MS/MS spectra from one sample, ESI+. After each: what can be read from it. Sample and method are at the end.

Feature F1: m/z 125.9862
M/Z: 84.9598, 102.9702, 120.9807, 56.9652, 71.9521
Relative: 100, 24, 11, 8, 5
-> Likely calcium adduct ion: CaC3H4NO2+. RT = 250 s

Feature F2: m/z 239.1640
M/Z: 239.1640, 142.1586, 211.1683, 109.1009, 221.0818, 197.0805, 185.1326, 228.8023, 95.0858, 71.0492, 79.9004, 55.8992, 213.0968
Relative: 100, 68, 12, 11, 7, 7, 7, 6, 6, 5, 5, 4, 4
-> The ion is C14H23O3+. This scan alone may not settle the call. RT = 252 s

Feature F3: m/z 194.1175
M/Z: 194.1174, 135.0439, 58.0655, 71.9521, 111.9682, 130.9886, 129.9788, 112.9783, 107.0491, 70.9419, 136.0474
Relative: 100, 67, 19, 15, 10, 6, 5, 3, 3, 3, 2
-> Likely formula C11H16NO2 ([M]+, ion C11H16NO2+). RT = 250 s.
Peaks: m/z 194.1174 C11H16NO2+ precursor | m/z 135.0439 C8H7O2+ loss of C3H9N | m/z 107.0491 C7H7O+ loss of C4H9NO | m/z 58.0655 C3H8N+
Ranked candidates for C11H16NO2 [M]+: (4-carboxyphenyl)methyl-trimethylazanium, C[N+](C)(C)Cc1ccc(C(=O)O)cc1 (48%) | (3-carboxyphenyl)methyl-trimethylazanium, C[N+](C)(C)Cc1cccc(C(=O)O)c1 (3%) | other (49%)

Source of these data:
Sample origin: Homo sapiens
Instrument: Q Exactive
Sample metadata: material: blood plasma; time: Visit1; clinical group: sleep deprivation; method: C18 positive mode Q Exactive; sampling clock time: 11:15; extract: methanol-water (4:1)
Title: ONR Primary - Human-Plasma
